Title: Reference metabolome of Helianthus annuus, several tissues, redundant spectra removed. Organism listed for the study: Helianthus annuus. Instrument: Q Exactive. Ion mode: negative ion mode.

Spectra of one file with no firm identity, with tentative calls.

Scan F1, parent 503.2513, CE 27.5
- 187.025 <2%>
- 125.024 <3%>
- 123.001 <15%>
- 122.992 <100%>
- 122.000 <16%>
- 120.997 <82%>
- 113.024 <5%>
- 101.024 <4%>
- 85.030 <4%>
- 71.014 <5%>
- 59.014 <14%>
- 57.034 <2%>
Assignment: Best ion formula, uncertain: C24H39O11-.

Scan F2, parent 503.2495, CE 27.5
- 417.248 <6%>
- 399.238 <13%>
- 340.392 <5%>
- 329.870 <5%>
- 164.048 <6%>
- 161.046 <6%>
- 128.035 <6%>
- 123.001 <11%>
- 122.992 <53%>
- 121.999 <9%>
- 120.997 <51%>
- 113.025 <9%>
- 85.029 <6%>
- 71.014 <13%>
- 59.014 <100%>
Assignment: Best ion formula, uncertain: C24H39O11-.

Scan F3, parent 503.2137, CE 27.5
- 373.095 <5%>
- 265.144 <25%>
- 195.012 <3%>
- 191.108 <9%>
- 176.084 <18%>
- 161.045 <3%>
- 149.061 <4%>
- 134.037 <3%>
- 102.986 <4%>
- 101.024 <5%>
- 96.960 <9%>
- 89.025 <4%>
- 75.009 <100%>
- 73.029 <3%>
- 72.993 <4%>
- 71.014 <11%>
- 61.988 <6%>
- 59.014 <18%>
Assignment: Best ion formula, uncertain: C23H35O12-. (p = 0.89).
Fragment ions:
- 265.144 C15H21O4-
- 191.108 C12H15O2-
- 176.084 C11H12O2-•
- 101.024 C4H5O3-
- 89.025 C3H5O3-
- 75.009 C2H3O3-
- 72.993 C2HO3-
- 71.014 C3H3O2-
- 59.014 C2H3O2-

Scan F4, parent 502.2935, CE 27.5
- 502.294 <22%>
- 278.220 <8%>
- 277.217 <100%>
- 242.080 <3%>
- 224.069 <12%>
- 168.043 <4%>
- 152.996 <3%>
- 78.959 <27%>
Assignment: Ion C25H45NO7P-, likely [M-H]- of C25H46NO7P; structure open.

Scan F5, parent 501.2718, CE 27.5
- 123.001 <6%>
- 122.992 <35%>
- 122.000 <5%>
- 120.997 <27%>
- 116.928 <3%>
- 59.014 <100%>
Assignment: Best ion formula, uncertain: C25H41O10-. (p = 0.53).
Fragment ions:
- 59.014 C2H3O2-

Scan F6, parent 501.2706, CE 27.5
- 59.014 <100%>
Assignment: By mass alone: 59.014 C2H3O2-. Ranked ion formulas (unconfirmed): C25H41O10- (93% of fragment height).

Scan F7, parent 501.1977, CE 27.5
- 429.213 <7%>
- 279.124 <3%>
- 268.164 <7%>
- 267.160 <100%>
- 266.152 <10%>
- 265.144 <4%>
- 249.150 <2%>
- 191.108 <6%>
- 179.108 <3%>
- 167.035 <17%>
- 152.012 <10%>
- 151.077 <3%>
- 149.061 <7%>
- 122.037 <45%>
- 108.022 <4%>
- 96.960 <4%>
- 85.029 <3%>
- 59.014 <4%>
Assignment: Ion C23H33O12-, likely [M-H]- of C23H34O12; structure open.

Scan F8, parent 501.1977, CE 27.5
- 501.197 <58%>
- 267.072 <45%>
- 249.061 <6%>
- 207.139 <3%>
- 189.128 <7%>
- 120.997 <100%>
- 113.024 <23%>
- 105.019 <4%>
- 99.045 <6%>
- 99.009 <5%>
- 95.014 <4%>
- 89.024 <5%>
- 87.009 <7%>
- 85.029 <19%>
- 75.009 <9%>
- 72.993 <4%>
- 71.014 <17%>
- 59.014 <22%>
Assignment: Ion C23H33O12-, likely [M-H]- of C23H34O12; structure open.

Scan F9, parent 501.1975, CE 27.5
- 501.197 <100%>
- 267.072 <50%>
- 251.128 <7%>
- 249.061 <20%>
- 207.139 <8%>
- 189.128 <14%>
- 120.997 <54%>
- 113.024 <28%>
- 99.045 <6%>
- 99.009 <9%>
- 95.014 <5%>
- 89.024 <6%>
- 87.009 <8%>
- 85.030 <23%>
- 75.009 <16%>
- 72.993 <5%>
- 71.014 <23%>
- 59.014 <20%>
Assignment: Ion C23H33O12-, likely [M-H]- of C23H34O12; structure open. (p = 0.97).
Fragment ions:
- 501.197 precursor
- 249.061 C9H13O8-
- 207.139 C13H19O2-
- 189.128 C13H17O-
- 113.024 C5H5O3-
- 99.045 C5H7O2-
- 99.009 C4H3O3-
- 95.014 C5H3O2-
- 89.024 C3H5O3-
- 87.009 C3H3O3-
- 85.030 C4H5O2-
- 75.009 C2H3O3-
- 72.993 C2HO3-
- 71.014 C3H3O2-
- 59.014 C2H3O2-

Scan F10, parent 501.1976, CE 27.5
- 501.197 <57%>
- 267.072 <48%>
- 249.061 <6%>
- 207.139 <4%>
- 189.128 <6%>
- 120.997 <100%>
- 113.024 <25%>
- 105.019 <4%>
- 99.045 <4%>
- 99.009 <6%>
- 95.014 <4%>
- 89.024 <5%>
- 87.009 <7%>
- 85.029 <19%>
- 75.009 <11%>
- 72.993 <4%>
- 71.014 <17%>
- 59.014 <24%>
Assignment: Ion C23H33O12-, likely [M-H]- of C23H34O12; structure open.

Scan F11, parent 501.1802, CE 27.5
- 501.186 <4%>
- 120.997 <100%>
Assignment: Best ion formula, uncertain: C23H33O10S-. Likely class: Carboxylic acids and derivatives. (p = 0.60).
Fragment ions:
- 501.186 precursor
- 120.997 C3H5O3S-

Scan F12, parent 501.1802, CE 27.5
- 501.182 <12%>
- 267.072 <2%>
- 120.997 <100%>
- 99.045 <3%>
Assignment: Best ion formula, uncertain: C23H33O10S-. (p = 0.60).
Fragment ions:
- 501.182 precursor
- 120.997 C3H5O3S-

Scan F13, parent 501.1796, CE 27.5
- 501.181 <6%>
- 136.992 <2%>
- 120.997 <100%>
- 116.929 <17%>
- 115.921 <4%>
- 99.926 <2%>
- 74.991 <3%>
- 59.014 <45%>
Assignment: Best ion formula, uncertain: C23H33O10S-. (p = 0.60).
Fragment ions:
- 501.181 precursor
- 120.997 C3H5O3S-
- 59.014 C2H3O2-

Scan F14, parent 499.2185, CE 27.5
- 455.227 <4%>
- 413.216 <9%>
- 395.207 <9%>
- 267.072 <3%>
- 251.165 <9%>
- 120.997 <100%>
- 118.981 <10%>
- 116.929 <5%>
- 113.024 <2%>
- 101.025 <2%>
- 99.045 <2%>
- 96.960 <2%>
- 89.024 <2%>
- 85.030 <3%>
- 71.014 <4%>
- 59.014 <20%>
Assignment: Best ion formula, uncertain: C24H35O11-. Some main peaks are unassigned, so the spectrum may be mixed.

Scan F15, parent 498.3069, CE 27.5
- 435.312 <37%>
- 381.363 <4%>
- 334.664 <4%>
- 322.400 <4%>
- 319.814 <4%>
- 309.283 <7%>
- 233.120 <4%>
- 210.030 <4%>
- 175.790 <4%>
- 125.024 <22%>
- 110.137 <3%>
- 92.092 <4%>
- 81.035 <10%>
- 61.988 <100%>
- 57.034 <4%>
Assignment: Best ion formula, uncertain: C26H44NO8-. (p = 0.78).
Fragment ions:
- 125.024 C6H5O3-
- 81.035 C5H5O-
